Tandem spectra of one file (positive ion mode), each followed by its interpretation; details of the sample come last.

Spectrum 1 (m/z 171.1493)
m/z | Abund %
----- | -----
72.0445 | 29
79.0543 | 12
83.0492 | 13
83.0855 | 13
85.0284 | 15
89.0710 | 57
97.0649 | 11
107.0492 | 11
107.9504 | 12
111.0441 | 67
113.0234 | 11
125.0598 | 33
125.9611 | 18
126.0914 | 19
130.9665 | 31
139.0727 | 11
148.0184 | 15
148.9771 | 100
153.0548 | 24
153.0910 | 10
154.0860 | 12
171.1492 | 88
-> The ion is C9H19N2O+. A better scan would help confirm this. Much of the strong signal is not assigned to this ion. tR 1.2 min.

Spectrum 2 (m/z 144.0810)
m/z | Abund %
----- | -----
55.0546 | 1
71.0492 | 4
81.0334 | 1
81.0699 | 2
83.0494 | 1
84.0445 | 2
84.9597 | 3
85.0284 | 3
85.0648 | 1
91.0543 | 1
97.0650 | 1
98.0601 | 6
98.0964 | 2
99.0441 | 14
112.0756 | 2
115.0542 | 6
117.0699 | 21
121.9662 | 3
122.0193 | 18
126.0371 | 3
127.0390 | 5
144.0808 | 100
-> Best ion formula, uncertain: C10H10N+. The call may need more than this one scan. tR 1.2 min.

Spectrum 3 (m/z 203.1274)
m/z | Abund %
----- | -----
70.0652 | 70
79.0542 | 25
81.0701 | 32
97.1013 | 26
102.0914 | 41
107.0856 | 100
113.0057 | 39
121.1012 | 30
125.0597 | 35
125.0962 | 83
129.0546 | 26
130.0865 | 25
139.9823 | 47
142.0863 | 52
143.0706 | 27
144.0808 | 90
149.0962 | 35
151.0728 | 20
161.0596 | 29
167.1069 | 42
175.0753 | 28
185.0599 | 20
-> Precursor loses 2 H2O to 167.1069, 3 H2O to 149.0962. By mass alone: 144.0808 C10H10N+, 143.0706 C7H11O3+, 142.0863 C7H12NO2+, 130.0865 C6H12NO2+, 129.0546 C6H9O3+, 125.0962 C8H13O+, 97.1013 C7H13+, 81.0701 C6H9+, 70.0652 C4H8N+. Commonly read as 70.0652 (proline immonium), though other structures fit. tR 1.2 min.

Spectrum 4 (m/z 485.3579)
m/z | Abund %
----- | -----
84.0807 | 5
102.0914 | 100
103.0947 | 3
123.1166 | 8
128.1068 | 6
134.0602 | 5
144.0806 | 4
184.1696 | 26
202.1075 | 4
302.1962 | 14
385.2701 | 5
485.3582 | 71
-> [M+H]+ of C26H48N2O6, probably CC1(C)CC(OC(=O)CCC(=O)OC2CC(C)(C)N(CCO)C(C)(C)C2)CC(C)(C)N1CCO. Class: Piperidines. Estimated probability 0.71. tR 1.2 min.
Ranked candidates for C26H48N2O6 [M+H]+: CC1(C)CC(OC(=O)CCC(=O)OC2CC(C)(C)N(CCO)C(C)(C)C2)CC(C)(C)N1CCO 71%; CCON1C(C)(C)CC(OC(=O)CCC(=O)OC2CC(C)(C)N(OCC)C(C)(C)C2)CC1(C)C 4%; other 25%
Annotated peaks: 485.3582 precursor; 385.2701 C20H37N2O5+; 302.1962 C15H28NO5+; 184.1696 C11H22NO+; 134.0602 C8H8NO+; 128.1068 C7H14NO+; 123.1166 C9H15+; 102.0914 C5H12NO+; 84.0807 C5H10N+ tetrahydropyridinium (piperidine type)

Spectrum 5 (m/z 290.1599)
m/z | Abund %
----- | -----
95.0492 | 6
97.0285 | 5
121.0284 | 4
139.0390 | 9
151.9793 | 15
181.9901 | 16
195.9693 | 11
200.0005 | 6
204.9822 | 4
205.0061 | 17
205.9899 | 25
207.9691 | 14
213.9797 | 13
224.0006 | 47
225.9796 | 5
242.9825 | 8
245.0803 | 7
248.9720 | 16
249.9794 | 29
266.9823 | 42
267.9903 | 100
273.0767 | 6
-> The ion is C13H24NO6+. A better scan would help confirm this. Much of the strong signal is not assigned to this ion. tR 1.2 min.

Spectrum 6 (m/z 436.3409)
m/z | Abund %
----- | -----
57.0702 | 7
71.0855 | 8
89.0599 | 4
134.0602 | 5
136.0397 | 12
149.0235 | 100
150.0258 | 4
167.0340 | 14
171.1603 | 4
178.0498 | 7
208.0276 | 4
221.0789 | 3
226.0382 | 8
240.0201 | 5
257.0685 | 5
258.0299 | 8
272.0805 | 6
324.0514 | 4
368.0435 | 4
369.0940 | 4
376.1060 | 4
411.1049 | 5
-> Likely formula C26H42O4 ([M+NH4]+, ion C26H46NO4+). Class: Benzene and substituted derivatives. Estimated probability 0.85. tR 1.2 min.
Ranked candidates for C26H42O4 [M+NH4]+: Dinonyl phthalate, CCCCCCCCCOC(=O)c1ccccc1C(=O)OCCCCCCCCC 11%; Octyl decyl phthalate, CCCCCCCCCCOC(=O)c1ccccc1C(=O)OCCCCCCCC 5%; 1-O-heptyl 2-O-undecyl benzene-1,2-dicarboxylate, CCCCCCCCCCCOC(=O)c1ccccc1C(=O)OCCCCCCC 4%; bis(2-ethylheptyl) benzene-1,2-dicarboxylate, CCCCCC(CC)COC(=O)c1ccccc1C(=O)OCC(CC)CCCCC 3%; other 77%
Annotated peaks: 178.0498 C9H8NO3+; 167.0340 C8H7O4+; 149.0235 C8H5O3+; 71.0855 C5H11+; 57.0702 C4H9+

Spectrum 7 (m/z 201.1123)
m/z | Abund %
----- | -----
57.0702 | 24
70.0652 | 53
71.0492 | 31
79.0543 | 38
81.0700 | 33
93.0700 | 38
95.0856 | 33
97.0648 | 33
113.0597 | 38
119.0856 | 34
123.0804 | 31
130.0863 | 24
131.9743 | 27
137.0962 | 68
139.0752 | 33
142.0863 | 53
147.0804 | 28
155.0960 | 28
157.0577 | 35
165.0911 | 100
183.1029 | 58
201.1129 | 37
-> Precursor loses H2O to 183.1029, 2 H2O to 165.0911, 3 H2O to 147.0804, CH2O2 + H2O to 137.0962. By mass alone: 142.0863 C7H12NO2+, 137.0962 C9H13O+, 130.0863 C6H12NO2+, 123.0804 C8H11O+, 113.0597 C6H9O2+, 97.0648 C6H9O+, 95.0856 C7H11+, 93.0700 C7H9+, 81.0700 C6H9+, 79.0543 C6H7+, 71.0492 C4H7O+, 70.0652 C4H8N+, 57.0702 C4H9+. Commonly read as 70.0652 (proline immonium), though other structures fit. tR 1.2 min.

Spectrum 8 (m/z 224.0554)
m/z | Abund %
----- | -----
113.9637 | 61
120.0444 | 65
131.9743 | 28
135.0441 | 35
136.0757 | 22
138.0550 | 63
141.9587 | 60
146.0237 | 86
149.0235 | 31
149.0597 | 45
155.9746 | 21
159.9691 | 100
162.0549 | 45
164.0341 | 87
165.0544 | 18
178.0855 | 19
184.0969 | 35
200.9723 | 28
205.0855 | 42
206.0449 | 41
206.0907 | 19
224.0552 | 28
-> The ion is C10H10NO5+. Estimated probability 1.00. tR 1.2 min.
Annotated peaks: 224.0552 precursor; 206.0449 C10H8NO4+ (H2O lost); 165.0544 C9H9O3+ (CHNO2 lost); 164.0341 C8H6NO3+ (C2H4O2 lost); 162.0549 C9H8NO2+ (CH2O3 lost); 149.0597 C9H9O2+ (CHNO3 lost); 149.0235 C8H5O3+ (C2H5NO2 lost); 138.0550 C7H8NO2+ (C3H2O3 lost); 136.0757 C8H10NO+ (C2O4 lost); 135.0441 C8H7O2+ (C2H3NO3 lost); 120.0444 C7H6NO+

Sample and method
Species: Alternaria
Acquired on: Q Exactive
Study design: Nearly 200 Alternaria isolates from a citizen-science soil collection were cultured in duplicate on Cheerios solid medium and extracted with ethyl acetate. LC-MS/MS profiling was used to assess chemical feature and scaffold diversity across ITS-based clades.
This injection: time: 3 weeks; method: C18 reverse phase, positive ESI, Q Exactive; material: fungal culture extract; extract: ethyl acetate
Title: Chemical and Genetic Fungal Diversity
Keywords: LCMS, ALTERNARIA
Repository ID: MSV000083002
